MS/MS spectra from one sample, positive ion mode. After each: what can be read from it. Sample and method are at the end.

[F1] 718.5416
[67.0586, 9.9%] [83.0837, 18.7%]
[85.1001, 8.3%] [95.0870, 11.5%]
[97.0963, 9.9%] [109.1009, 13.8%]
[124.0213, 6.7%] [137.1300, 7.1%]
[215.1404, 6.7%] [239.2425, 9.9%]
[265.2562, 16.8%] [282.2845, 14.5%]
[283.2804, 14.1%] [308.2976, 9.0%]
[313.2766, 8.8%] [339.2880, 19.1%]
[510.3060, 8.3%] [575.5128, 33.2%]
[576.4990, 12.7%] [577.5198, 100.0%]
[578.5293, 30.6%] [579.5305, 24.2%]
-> Ion C39H77NO8P+, likely [M+H]+ of C39H76NO8P; structure open. Estimated probability 0.80. Retention 347 s.
Fragment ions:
  m/z 83.0837 C6H11+
  m/z 85.1001 C6H13+
  m/z 95.0870 C7H11+
  m/z 109.1009 C8H13+
  m/z 215.1404 C15H19O+
  m/z 308.2976 C20H38NO+
  m/z 339.2880 C21H39O3+
  m/z 575.5128 C34H72O4P+
  m/z 576.4990 C36H66NO4+
  m/z 577.5198 C37H69O4+
  m/z 578.5293 C33H73NO4P+

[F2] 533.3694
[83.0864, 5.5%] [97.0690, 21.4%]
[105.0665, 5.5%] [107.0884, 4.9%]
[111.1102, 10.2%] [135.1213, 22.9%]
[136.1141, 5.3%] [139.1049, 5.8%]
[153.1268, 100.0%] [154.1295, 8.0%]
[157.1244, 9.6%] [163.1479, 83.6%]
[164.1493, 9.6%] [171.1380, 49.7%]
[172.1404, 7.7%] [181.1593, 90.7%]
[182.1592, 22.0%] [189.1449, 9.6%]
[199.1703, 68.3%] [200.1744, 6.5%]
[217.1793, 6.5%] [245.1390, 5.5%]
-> [M+H]+ of C28H52O9; a weak lead is CCCCCCCCCC(CC(=O)OC(CCCCCCC)CC(=O)O)OC1OC(C)C(O)C(O)C1O or something close to it. Likely class: Fatty Acyls. Estimated probability 0.52. Retention 347 s.
Fragment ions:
  m/z 83.0864 C6H11+
  m/z 153.1268 C10H17O+
  m/z 163.1479 C12H19+
  m/z 171.1380 C10H19O2+
  m/z 181.1593 C12H21O+
  m/z 199.1703 C12H23O2+
  m/z 217.1793 C12H25O3+
  m/z 245.1390 C12H21O5+
Possible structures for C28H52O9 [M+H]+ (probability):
  CCCCCCCCCC(CC(=O)OC(CCCCCCC)CC(=O)O)OC1OC(C)C(O)C(O)C1O, p=26%
  CCCCCCCCCC(CC(=O)O)OC(=O)CC(CCCCCCC)OC1OC(C)C(O)C(O)C1O, p=18%
  something else, p=56%

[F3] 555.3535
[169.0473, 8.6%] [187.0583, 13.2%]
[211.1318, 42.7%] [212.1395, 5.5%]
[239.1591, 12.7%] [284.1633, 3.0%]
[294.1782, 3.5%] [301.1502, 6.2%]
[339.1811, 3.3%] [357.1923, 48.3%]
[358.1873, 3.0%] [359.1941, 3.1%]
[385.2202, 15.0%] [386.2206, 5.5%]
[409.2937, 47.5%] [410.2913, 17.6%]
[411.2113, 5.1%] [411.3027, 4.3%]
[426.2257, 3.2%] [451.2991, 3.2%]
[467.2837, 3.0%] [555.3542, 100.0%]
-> [M+Na]+ of C28H52O9; a weak lead is CCCCCCCCCC(CC(=O)O)OC(=O)CC(CCCCCCC)OC1OC(C)C(O)C(O)C1O or something close to it. Estimated probability 0.52. Retention 351 s.
Fragment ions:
  m/z 169.0473 C6H10NaO4+
  m/z 239.1591 C12H24NaO3+
  m/z 301.1502 C11H25O9+
  m/z 339.1811 C16H28NaO6+
  m/z 451.2991 C24H44NaO6+
  m/z 555.3542 C28H52NaO9+ precursor
Possible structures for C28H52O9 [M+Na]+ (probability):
  CCCCCCCCCC(CC(=O)O)OC(=O)CC(CCCCCCC)OC1OC(C)C(O)C(O)C1O, p=40%
  CCCCCCCCCC(CC(=O)OC(CCCCCCC)CC(=O)O)OC1OC(C)C(O)C(O)C1O, p=15%
  something else, p=45%

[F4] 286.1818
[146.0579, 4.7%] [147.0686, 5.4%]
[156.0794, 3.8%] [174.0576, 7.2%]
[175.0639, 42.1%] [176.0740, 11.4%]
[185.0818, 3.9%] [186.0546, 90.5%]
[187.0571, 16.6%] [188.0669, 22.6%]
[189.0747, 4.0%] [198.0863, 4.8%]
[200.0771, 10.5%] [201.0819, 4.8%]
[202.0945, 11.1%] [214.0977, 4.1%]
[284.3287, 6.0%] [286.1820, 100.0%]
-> Likely calcium adduct ion: CaC15H29NNa+. Estimated probability 0.79. Retention 351 s.

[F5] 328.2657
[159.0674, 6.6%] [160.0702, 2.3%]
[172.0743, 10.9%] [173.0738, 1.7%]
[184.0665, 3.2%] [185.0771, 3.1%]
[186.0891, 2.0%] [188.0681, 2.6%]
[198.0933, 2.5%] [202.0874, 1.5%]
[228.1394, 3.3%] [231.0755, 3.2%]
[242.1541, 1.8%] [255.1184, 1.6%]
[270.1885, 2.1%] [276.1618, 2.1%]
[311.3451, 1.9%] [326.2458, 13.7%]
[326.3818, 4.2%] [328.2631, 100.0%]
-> Ion formula probably C22H34NO+. A better scan would help confirm this. Retention 351 s.

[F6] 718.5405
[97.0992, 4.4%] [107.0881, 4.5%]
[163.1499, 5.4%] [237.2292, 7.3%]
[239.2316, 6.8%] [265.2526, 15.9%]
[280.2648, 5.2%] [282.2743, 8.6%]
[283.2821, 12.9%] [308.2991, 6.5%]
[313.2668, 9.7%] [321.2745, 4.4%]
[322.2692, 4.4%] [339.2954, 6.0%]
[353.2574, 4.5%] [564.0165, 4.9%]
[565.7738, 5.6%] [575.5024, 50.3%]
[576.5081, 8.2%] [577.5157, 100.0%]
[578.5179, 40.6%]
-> Probably PE 34:1, C39H76NO8P, as [M+H]+. Estimated probability 0.71. Retention 357 s.
Fragment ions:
  m/z 163.1499 C12H19+
  m/z 265.2526 C18H33O+
  m/z 280.2648 C18H34NO+
  m/z 575.5024 C37H67O4+
  m/z 577.5157 C37H69O4+

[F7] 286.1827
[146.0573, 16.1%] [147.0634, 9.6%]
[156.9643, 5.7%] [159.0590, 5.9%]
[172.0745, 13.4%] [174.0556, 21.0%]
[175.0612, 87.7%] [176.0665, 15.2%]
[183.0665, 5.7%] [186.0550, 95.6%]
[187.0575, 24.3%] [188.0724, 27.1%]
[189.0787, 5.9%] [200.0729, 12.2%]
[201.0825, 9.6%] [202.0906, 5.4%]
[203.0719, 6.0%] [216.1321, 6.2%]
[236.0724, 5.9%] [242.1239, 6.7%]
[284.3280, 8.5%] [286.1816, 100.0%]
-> Likely calcium adduct ion: CaC15H29NNa+. Estimated probability 0.79. Retention 359 s.

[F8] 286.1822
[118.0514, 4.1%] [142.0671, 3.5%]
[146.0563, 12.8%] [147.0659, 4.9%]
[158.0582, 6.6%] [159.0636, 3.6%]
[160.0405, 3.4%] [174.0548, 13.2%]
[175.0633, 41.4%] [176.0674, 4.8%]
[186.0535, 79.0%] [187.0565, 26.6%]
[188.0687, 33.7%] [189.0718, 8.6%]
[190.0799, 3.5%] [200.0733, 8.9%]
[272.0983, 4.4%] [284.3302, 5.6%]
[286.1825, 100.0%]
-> Likely calcium adduct ion: CaC15H29NNa+. Estimated probability 0.79. Retention 361 s.

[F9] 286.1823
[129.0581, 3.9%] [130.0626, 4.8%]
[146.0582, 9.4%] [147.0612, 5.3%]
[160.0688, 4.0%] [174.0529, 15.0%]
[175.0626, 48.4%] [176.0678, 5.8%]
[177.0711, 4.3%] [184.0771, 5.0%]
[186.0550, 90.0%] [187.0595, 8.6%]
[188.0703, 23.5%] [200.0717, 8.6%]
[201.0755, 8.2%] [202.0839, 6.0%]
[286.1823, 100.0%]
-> Likely calcium adduct ion: CaC15H29NNa+. Estimated probability 0.79. Retention 363 s.

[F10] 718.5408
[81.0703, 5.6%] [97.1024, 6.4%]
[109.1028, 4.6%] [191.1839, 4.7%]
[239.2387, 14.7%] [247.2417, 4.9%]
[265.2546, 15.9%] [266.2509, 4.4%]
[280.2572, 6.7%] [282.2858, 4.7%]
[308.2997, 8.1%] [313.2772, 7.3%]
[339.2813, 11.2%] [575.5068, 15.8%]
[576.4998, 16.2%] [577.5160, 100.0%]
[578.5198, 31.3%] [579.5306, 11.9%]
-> Probably PE 34:1, C39H76NO8P, as [M+H]+. Estimated probability 0.73. Retention 363 s.
Fragment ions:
  m/z 81.0703 C6H9+
  m/z 97.1024 C7H13+
  m/z 109.1028 C8H13+
  m/z 239.2387 C16H31O+
  m/z 247.2417 C18H31+
  m/z 265.2546 C18H33O+
  m/z 266.2509 C17H32NO+
  m/z 575.5068 C37H67O4+
  m/z 576.4998 C36H66NO4+
  m/z 577.5160 C37H69O4+

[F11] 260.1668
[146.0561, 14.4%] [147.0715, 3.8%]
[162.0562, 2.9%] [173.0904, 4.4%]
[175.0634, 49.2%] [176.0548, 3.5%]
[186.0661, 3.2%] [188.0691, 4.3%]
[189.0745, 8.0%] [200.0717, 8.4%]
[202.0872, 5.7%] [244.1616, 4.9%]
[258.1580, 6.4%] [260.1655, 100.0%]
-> [M+H]+ of C16H21NO2; a weak lead is 2-heptyl-3-hydroxy-4(1H)-Quinolone, CCCCCCCc1nc2ccccc2c(O)c1O or something close to it. Estimated probability 0.51. Retention 363 s.
Fragment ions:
  m/z 162.0562 C9H8NO2+
  m/z 188.0691 C11H10NO2+
  m/z 202.0872 C12H12NO2+
  m/z 260.1655 C16H22NO2+ precursor
Possible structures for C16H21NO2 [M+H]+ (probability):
  2-heptyl-3-hydroxy-4(1H)-Quinolone, CCCCCCCc1nc2ccccc2c(O)c1O, p=44%
  something else, p=56%

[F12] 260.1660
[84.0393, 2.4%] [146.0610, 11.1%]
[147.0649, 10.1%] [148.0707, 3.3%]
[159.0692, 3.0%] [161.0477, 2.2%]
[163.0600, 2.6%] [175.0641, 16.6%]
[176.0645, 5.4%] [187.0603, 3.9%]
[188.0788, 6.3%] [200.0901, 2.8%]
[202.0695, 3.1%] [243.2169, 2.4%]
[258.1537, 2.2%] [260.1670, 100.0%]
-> Ion C16H22NO2+, likely [M+H]+ of C16H21NO2; structure open. Retention 365 s.

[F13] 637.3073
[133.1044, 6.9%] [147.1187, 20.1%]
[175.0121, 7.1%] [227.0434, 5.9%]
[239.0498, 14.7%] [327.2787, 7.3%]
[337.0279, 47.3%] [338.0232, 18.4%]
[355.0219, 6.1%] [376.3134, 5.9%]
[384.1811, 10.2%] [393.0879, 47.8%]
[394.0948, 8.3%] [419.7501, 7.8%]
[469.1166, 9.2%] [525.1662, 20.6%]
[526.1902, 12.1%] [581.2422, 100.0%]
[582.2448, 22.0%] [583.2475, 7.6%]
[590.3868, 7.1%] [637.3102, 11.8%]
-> Ion formula probably C23H46N6NaO13+. A better scan would help confirm this. Estimated probability 0.54. Retention 368 s.
Fragment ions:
  m/z 147.1187 C11H15+
  m/z 376.3134 C19H42N3O4+
  m/z 469.1166 C11H22N6NaO13+
  m/z 581.2422 C19H38N6NaO13+

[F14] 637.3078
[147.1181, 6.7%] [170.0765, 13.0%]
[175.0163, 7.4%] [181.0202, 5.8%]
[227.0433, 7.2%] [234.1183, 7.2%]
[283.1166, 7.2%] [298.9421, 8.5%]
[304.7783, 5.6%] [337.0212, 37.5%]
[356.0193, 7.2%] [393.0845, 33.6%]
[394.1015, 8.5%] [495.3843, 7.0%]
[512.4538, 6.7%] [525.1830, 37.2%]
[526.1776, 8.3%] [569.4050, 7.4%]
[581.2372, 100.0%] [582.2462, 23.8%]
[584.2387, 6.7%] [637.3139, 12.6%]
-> Ion formula probably C33H51O8P2+. Estimated probability 0.58. Retention 370 s.
Fragment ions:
  m/z 147.1181 C11H15+
  m/z 393.0845 C15H23O8P2+
  m/z 525.1830 C25H35O8P2+
  m/z 581.2372 C29H43O8P2+
Possible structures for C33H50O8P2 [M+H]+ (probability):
  CC(C)(C)c1ccc(OP2(=O)OCC3(CO2)COP(=O)(Oc2ccc(C(C)(C)C)cc2C(C)(C)C)OC3)c(C(C)(C)C)c1, p=47%
  something else, p=53%

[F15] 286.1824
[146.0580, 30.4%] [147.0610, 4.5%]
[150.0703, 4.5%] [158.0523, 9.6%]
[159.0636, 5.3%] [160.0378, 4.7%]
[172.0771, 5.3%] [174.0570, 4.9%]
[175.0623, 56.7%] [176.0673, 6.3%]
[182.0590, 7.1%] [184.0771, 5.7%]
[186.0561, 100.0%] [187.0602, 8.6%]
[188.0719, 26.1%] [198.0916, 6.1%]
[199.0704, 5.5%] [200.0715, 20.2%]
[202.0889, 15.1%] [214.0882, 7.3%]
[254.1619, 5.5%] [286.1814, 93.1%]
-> Likely calcium adduct ion: CaC17H28N+. Estimated probability 0.81. Retention 374 s.

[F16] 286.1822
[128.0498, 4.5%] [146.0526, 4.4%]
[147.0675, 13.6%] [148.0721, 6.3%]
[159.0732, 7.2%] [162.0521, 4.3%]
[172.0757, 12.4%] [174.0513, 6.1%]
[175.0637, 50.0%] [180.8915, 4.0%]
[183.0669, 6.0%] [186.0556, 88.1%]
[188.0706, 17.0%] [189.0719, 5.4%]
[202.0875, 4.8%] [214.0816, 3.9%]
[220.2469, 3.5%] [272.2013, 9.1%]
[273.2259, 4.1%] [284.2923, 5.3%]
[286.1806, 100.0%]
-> Ion formula probably C18H24NO2+. Estimated probability 0.78. Retention 380 s.
Fragment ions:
  m/z 128.0498 C9H6N+
  m/z 172.0757 C11H10NO+
  m/z 186.0556 C11H8NO2+
  m/z 188.0706 C11H10NO2+
  m/z 202.0875 C12H12NO2+
  m/z 286.1806 C18H24NO2+ precursor
Possible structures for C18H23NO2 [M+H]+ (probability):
  1-hydroxy-2-(non-1-en-1-yl)quinolin-4-one, CCCCCCCC=Cc1cc(=O)c2ccccc2n1O, p=15%
  1-hydroxy-2-[(E)-non-2-enyl]quinolin-4-one, CCCCCCC=CCc1cc(=O)c2ccccc2n1O, p=5%
  3-(3-cyclohexylpropyl)-4-hydroxy-1H-quinolin-2-one, O=c1[nH]c2ccccc2c(O)c1CCCC1CCCCC1, p=4%
  something else, p=76%

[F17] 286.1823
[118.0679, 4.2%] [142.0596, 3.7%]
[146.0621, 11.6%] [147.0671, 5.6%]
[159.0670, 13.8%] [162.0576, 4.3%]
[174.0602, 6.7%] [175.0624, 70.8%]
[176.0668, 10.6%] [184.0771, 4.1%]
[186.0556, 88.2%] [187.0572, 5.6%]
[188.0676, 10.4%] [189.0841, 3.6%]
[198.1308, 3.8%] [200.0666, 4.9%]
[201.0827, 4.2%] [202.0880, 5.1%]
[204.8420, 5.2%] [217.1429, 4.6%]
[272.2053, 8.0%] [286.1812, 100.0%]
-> Likely calcium adduct ion: CaC15H29NNa+. Estimated probability 0.79. Retention 382 s.

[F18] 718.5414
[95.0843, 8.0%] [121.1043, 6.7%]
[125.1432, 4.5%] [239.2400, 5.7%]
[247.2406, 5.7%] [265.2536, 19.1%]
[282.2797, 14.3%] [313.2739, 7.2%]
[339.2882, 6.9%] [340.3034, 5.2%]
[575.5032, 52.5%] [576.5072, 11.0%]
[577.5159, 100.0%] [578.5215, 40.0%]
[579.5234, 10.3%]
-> Probably PE 34:1, C39H76NO8P, as [M+H]+. Estimated probability 0.74. Retention 384 s.
Fragment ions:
  m/z 95.0843 C7H11+
  m/z 247.2406 C18H31+
  m/z 265.2536 C18H33O+
  m/z 282.2797 C18H36NO+
  m/z 313.2739 C19H37O3+
  m/z 339.2882 C21H39O3+
  m/z 340.3034 C24H38N+
  m/z 575.5032 C37H67O4+
  m/z 577.5159 C37H69O4+

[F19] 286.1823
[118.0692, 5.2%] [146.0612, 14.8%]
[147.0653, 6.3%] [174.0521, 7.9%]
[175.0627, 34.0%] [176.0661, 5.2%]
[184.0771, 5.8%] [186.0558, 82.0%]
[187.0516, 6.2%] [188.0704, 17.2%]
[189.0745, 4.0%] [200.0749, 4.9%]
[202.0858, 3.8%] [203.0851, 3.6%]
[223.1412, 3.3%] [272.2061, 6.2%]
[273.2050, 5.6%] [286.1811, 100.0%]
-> Likely calcium adduct ion: CaC15H29NNa+. Estimated probability 0.79. Retention 384 s.

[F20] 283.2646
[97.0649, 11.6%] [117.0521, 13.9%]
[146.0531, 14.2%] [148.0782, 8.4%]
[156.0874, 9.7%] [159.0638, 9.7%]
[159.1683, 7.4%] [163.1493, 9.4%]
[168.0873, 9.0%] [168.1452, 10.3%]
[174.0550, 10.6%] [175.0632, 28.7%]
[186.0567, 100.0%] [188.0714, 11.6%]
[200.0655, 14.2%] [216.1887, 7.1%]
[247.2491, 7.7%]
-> Ion formula probably C18H35O2+. A better scan would help confirm this. Much of the strong signal is not assigned to this ion. Retention 386 s.

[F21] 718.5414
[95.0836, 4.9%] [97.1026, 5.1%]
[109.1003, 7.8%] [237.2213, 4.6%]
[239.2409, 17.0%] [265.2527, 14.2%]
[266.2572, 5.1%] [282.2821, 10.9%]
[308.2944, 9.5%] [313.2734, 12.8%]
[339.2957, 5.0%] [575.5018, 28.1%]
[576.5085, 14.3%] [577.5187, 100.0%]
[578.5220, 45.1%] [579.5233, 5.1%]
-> Probably PE 34:1, C39H76NO8P, as [M+H]+. Estimated probability 0.75. Retention 388 s.
Fragment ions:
  m/z 95.0836 C7H11+
  m/z 97.1026 C7H13+
  m/z 109.1003 C8H13+
  m/z 237.2213 C16H29O+
  m/z 265.2527 C18H33O+
  m/z 282.2821 C18H36NO+
  m/z 308.2944 C20H38NO+
  m/z 313.2734 C19H37O3+
  m/z 576.5085 C33H71NO4P+
  m/z 577.5187 C37H69O4+

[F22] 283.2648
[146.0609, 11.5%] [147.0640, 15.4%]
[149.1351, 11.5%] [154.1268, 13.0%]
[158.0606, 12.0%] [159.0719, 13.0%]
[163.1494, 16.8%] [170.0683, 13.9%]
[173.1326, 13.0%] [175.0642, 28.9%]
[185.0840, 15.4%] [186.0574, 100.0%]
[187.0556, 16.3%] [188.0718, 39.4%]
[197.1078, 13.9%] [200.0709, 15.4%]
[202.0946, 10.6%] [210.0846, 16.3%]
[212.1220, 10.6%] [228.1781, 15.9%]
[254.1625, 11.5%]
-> Ion formula probably C18H35O2+. A better scan would help confirm this. Much of the strong signal is not assigned to this ion. Retention 388 s.

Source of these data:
Sample origin: Pseudomonas aeruginosa
MS platform: microTOF LC
Preparation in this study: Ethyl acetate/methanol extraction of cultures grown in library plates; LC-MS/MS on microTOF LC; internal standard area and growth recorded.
Strain: PA14
Extract: ethyl acetate/methanol
Genotype: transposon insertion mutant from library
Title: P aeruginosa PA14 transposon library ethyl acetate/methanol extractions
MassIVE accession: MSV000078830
